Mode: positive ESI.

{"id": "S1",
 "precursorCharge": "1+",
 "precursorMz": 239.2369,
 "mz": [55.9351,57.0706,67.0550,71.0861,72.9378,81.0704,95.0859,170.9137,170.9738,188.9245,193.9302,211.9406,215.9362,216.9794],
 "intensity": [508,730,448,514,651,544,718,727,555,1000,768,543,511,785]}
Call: Tentative composition C16H31O+. Much of the strong signal is not assigned to this ion. Observed at 13 s.

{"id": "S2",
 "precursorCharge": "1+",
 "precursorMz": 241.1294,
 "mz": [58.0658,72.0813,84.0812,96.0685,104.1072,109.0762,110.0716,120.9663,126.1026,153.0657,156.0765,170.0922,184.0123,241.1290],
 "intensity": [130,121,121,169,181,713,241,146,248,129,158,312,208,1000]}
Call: [M+H]+ of C10H16N4O3, probably Anserine, Cn1cncc1CC(NC(=O)CCN)C(=O)O. Class: Peptidomimetics. Observed at 19 s.
Ranked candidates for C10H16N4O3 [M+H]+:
  82% Anserine, Cn1cncc1CC(NC(=O)CCN)C(=O)O
  3% Balenine, Cn1cnc(CC(NC(=O)CCN)C(=O)O)c1
  15% something else
Peak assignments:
  58.0658 = C3H8N+
  72.0813 = C4H10N+
  84.0812 = C5H10N+
  104.1072 = C5H14NO+
  109.0762 = C6H9N2+
  110.0716 = C5H8N3+ histidine immonium
  126.1026 = C6H12N3+
  153.0657 = C7H9N2O2+ (C3H8N2O lost)
  156.0765 = C6H10N3O2+ (C4H7NO lost)
  170.0922 = C7H12N3O2+ (C3H5NO lost)
  241.1290 = precursor

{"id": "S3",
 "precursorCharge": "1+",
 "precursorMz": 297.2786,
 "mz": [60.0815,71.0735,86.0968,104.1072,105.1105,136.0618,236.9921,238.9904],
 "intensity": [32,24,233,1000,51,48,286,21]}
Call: Low-mass fragments fit 86.0968 C5H12N+. Often a marker: 86.0968 (leucine or isoleucine immonium); isomers are possible. No formula scored well. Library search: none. Observed at 14 s.

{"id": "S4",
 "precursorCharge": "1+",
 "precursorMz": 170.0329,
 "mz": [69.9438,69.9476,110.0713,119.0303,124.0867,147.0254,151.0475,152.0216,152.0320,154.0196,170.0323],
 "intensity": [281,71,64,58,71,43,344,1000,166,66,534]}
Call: No formula scored well. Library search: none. Observed at 16 s.

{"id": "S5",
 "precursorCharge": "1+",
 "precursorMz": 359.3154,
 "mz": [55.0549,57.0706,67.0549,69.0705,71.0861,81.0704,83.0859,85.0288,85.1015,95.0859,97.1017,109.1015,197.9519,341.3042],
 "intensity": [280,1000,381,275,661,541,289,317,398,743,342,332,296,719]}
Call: Low-mass fragments fit 109.1015 C8H13+, 97.1017 C7H13+, 95.0859 C7H11+, 85.1015 C6H13+, 85.0288 C4H5O2+, 83.0859 C6H11+, 81.0704 C6H9+, 71.0861 C5H11+, 69.0705 C5H9+, 67.0549 C5H7+, 57.0706 C4H9+, 55.0549 C4H7+. No formula scored well. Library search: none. Observed at 14 s.

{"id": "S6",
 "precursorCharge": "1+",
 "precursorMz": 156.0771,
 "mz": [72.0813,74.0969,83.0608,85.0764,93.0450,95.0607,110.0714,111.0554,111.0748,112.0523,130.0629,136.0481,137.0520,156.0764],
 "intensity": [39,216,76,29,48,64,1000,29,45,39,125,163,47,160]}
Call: [M+H]+ of C6H9N3O2, probably histidine, NC(Cc1c[nH]cn1)C(=O)O. Class: Carboxylic acids and derivatives. Observed at 15 s.
Ranked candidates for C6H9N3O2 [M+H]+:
  89% histidine, NC(Cc1c[nH]cn1)C(=O)O
  11% something else
Peak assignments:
  83.0608 = C4H7N2+ (C2H3NO2 lost)
  93.0450 = C5H5N2+ (CH5NO2 lost)
  95.0607 = C5H7N2+ (CH3NO2 lost)
  110.0714 = C5H8N3+ histidine immonium
  156.0764 = precursor

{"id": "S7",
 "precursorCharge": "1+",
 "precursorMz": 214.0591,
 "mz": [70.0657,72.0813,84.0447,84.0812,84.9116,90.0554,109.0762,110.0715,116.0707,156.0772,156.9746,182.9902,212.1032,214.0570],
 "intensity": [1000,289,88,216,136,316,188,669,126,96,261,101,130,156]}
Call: [M+K]+ of C6H13N3O3; best candidate, uncertain: Citrulline, NC(=O)NCCCC(N)C(=O)O. The call may need more than this one scan. Observed at 18 s.
Ranked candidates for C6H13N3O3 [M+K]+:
  53% Citrulline, NC(=O)NCCCC(N)C(=O)O
  47% something else
Peak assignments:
  70.0657 = C4H8N+
  72.0813 = C4H10N+
  84.0447 = C4H6NO+
  84.0812 = C5H10N+
  90.0554 = C3H8NO2+
  109.0762 = C6H9N2+
  110.0715 = C5H8N3+
  116.0707 = C5H10NO2+ (CH3KN2O lost)
  156.0772 = C6H10N3O2+ (H3KO lost)
  214.0570 = precursor

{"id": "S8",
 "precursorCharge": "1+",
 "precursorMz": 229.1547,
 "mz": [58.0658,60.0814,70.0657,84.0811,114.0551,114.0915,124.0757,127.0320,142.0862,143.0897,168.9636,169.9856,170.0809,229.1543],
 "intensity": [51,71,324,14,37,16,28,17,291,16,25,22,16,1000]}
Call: [M]+ of C11H21N2O3; best candidate, uncertain: Tmap, CC(C(=O)N1CCCC1C(=O)[O-])[N+](C)(C)C. Class: Carboxylic acids and derivatives. Observed at 17 s.
Ranked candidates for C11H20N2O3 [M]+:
  69% Tmap, CC(C(=O)N1CCCC1C(=O)[O-])[N+](C)(C)C
  31% something else
Peak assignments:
  58.0658 = C3H8N+
  60.0814 = C3H10N+
  70.0657 = C4H8N+
  84.0811 = C5H10N+
  114.0551 = C5H8NO2+
  114.0915 = C6H12NO+
  124.0757 = C7H10NO+
  142.0862 = C7H12NO2+ (C4H9NO lost)
  170.0809 = C8H12NO3+ (C3H9N lost)
  229.1543 = precursor

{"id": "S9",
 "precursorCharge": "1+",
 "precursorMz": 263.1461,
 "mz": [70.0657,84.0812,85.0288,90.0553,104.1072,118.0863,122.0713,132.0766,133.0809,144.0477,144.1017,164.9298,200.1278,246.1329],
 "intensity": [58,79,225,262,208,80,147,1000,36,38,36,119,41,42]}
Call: [2M+H]+ of C4H9N3O2; best candidate, uncertain: Creatine, CN(CC(=O)O)C(=N)N. Another ion of the same compound would help confirm this. Observed at 19 s.
Peak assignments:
  70.0657 = C4H8N+
  84.0812 = C5H10N+
  85.0288 = C4H5O2+
  90.0553 = C3H8NO2+
  104.1072 = C5H14NO+
  118.0863 = C5H12NO2+
  122.0713 = C6H8N3+
  132.0766 = C4H10N3O2+

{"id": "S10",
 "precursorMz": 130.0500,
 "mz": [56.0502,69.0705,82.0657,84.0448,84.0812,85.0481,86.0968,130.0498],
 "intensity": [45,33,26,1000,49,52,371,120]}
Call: [M+H]+ of C5H7NO3; probably Pyroglutamic acid, O=C1CCC(C(=O)O)N1 or a near isomer. Class: Carboxylic acids and derivatives. Observed at 10 s.
Ranked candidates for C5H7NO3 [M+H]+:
  39% Pyroglutamic acid, O=C1CCC(C(=O)O)N1
  3% 4-hydroxy-2,3-dihydro-1H-pyrrole-2-carboxylic acid, O=C(O)C1CC(O)=CN1
  58% something else
Peak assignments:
  56.0502 = C3H6N+ (C2H2O3 lost)
  84.0448 = C4H6NO+ (CH2O2 lost)
  130.0498 = precursor

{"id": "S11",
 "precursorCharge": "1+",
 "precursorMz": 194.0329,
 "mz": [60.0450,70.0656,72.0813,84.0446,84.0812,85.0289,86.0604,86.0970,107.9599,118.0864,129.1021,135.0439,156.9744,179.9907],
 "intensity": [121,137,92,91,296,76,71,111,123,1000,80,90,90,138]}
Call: Tentative composition C6H9KN3O2+. Much of the strong signal is not assigned to this ion. Observed at 18 s.

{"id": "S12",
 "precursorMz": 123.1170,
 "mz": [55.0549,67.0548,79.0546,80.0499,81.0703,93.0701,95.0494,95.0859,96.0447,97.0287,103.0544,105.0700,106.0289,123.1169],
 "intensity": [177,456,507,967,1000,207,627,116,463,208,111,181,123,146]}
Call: Ion formula C9H15+; adduct and structure open. Observed at 11 s.

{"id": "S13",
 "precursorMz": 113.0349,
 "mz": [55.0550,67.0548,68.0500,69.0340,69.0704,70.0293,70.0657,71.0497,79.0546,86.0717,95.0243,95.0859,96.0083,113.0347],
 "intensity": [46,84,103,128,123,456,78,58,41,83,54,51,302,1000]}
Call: [M+H]+ of C4H4N2O2, probably Uracil, O=c1cc[nH]c(=O)[nH]1. Class: Diazines. Observed at 11 s.
Ranked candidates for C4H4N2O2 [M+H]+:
  71% Uracil, O=c1cc[nH]c(=O)[nH]1
  29% something else
Peak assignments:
  70.0293 = C3H4NO+ (HNCO lost)
  95.0243 = C4H3N2O+ (H2O lost)
  96.0083 = C4H2NO2+ (NH3 lost)
  113.0347 = precursor

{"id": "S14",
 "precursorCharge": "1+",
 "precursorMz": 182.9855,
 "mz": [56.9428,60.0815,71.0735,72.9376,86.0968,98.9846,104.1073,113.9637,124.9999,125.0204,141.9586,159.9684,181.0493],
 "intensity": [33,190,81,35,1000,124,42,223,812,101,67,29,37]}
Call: Likely iron adduct ion: FeC5H7N2O2+. This scan alone may not settle the call. Observed at 14 s.

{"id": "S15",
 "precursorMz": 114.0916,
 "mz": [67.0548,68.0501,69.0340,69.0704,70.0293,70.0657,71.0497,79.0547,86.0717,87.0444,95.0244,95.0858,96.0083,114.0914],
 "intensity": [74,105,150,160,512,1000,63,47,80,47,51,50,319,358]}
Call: Likely formula C6H11NO ([M+H]+, ion C6H12NO+). Observed at 11 s.
Peak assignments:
  67.0548 = C5H7+ (CH5NO lost)
  68.0501 = C4H6N+ (C2H6O lost)
  69.0340 = C4H5O+ (C2H7N lost)
  69.0704 = C5H9+ (CH3NO lost)
  70.0293 = C3H4NO+ (C3H8 lost)
  70.0657 = C4H8N+ (C2H4O lost)
  71.0497 = C4H7O+ (C2H5N lost)
  79.0547 = C6H7+ (H2O + NH3 lost)
  114.0914 = precursor

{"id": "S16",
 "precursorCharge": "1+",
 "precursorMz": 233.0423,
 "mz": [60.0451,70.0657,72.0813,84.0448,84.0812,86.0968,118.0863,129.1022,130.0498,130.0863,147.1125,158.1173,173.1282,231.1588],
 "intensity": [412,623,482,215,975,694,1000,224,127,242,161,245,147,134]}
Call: Low-mass fragments fit 130.0498 C5H8NO3+, 84.0812 C5H10N+, 84.0448 C4H6NO+, 72.0813 C4H10N+, 70.0657 C4H8N+, 60.0451 C2H6NO+. Often a marker: 84.0812 (lysine or pipecolate immonium), 84.0448 (glutamate or glutamine fragment), 70.0657 (proline immonium); isomers are possible. No formula scored well. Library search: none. Observed at 19 s.

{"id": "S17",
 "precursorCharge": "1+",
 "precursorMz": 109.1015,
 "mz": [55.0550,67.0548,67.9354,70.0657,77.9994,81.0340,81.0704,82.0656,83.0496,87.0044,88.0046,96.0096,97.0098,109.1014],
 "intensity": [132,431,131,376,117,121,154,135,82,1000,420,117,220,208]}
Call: Precursor loses C2H4 to 81.0704, C3H6 to 67.0548. Low-mass fragments fit 81.0704 C6H9+, 67.0548 C5H7+, 55.0550 C4H7+. No formula scored well. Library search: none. Observed at 13 s.

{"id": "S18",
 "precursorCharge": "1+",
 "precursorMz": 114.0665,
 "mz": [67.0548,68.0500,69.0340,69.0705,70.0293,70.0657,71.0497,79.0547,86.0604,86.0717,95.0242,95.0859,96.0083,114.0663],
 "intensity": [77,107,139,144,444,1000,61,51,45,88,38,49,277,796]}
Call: Likely formula C4H7N3O ([M+H]+, ion C4H8N3O+). Observed at 10 s.

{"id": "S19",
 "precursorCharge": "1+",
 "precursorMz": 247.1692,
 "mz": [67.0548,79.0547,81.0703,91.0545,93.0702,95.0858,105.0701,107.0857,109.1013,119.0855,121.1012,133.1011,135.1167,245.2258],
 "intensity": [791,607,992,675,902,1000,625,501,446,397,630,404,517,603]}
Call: Low-mass fragments fit 135.1167 C10H15+, 133.1011 C10H13+, 121.1012 C9H13+, 119.0855 C9H11+, 109.1013 C8H13+, 107.0857 C8H11+, 105.0701 C8H9+, 95.0858 C7H11+, 93.0702 C7H9+, 91.0545 C7H7+, 81.0703 C6H9+, 79.0547 C6H7+, 67.0548 C5H7+. Often a marker: 91.0545 (benzyl or tropylium); isomers are possible. No formula scored well. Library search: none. Observed at 11 s.

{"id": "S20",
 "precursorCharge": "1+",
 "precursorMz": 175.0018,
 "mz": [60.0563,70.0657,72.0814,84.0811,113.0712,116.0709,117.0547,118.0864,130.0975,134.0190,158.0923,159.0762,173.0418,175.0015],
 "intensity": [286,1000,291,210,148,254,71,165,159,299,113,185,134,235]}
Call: No formula scored well. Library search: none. Observed at 16 s.

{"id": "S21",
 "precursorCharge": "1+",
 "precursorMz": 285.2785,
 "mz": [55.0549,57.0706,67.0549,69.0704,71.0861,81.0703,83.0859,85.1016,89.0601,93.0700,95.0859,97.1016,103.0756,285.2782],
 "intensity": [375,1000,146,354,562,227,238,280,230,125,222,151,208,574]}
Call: Tentatively stearic acid, CCCCCCCCCCCCCCCCCC(=O)O or a related isomer (C18H36O2, [M+H]+). Class: Fatty Acyls. Observed at 12 s.
Ranked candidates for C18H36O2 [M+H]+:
  51% stearic acid, CCCCCCCCCCCCCCCCCC(=O)O
  6% ethyl hexadecanoate, CCCCCCCCCCCCCCCC(=O)OCC
  43% something else
Peak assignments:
  55.0549 = C4H7+
  57.0706 = C4H9+
  67.0549 = C5H7+
  69.0704 = C5H9+
  71.0861 = C5H11+
  81.0703 = C6H9+
  83.0859 = C6H11+
  85.1016 = C6H13+
  93.0700 = C7H9+
  95.0859 = C7H11+
  97.1016 = C7H13+
  103.0756 = C5H11O2+
  285.2782 = precursor

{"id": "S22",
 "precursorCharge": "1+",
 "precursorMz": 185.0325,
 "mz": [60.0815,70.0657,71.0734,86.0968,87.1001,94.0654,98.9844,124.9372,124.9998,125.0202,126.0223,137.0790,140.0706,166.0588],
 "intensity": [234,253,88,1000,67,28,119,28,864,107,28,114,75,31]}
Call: Tentative composition C5H10KN2O3+. Another ion of the same compound would help confirm this. Observed at 18 s.
Peak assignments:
  60.0815 = C3H10N+
  70.0657 = C4H8N+
  98.9844 = C2H4KO2+ (C3H6N2O lost)
  124.9998 = C4H6KO2+ (CH4N2O lost)

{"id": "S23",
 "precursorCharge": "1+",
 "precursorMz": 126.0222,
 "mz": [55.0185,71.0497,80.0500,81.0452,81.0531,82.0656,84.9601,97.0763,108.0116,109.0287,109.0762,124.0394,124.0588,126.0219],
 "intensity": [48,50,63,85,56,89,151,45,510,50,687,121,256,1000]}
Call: Ion formula C2H8NO3S+; adduct and structure open. Observed at 17 s.

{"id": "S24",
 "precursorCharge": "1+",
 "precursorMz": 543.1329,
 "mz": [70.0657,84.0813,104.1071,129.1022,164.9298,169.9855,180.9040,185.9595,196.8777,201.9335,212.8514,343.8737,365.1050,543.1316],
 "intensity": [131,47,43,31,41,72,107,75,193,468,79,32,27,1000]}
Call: Low-mass fragments fit 129.1022 C6H13N2O+, 104.1071 C5H14NO+, 84.0813 C5H10N+, 70.0657 C4H8N+. Often a marker: 70.0657 (proline immonium); isomers are possible. No formula scored well. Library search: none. Observed at 18 s.

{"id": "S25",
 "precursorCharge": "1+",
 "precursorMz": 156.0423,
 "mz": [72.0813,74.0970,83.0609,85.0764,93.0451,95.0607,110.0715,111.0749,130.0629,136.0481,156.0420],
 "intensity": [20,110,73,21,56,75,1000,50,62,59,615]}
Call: Low-mass fragments fit 93.0451 C5H5N2+. No formula scored well. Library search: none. Observed at 15 s.

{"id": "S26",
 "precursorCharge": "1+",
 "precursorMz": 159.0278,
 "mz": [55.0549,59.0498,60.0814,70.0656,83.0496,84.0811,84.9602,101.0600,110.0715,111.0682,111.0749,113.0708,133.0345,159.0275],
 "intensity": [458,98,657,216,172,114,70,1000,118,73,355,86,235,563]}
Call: Low-mass fragments fit 83.0496 C5H7O+, 59.0498 C3H7O+, 55.0549 C4H7+. No formula scored well. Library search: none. Observed at 18 s.

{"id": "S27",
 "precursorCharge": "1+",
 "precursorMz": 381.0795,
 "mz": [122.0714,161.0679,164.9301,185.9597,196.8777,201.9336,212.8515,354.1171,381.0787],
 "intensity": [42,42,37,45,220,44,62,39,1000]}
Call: Reads as inorganic or metal-containing ion. Observed at 16 s.

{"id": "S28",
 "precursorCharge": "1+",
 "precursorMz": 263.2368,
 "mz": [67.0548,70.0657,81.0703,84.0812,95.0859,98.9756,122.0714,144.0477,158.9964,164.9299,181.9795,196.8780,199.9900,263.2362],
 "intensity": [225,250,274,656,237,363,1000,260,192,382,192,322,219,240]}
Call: Low-mass fragments fit 95.0859 C7H11+, 81.0703 C6H9+, 67.0548 C5H7+. No formula scored well. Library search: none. Observed at 14 s.

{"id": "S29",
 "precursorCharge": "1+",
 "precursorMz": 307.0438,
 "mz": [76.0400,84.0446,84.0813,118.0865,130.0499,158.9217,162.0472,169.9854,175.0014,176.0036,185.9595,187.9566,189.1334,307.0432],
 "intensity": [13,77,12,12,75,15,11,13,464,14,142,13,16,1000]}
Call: [M+K]+ of C10H12N4O5, probably Inosine, O=c1nc[nH]c2c1ncn2C1OC(CO)C(O)C1O. Another ion of the same compound would help confirm this. Observed at 16 s.
Peak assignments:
  84.0446 = C4H6NO+
  130.0499 = C5H8NO3+
  175.0014 = C5H4KN4O+
  307.0432 = precursor

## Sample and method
Organism: Mus musculus
Instrument: Q Exactive Plus
Time: 17 days after infection
Material: oesophagus
Method: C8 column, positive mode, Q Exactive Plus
Treatment: infected, benznidazole
Strain: C3H/HeJ
Health: acute Chagas disease
Title: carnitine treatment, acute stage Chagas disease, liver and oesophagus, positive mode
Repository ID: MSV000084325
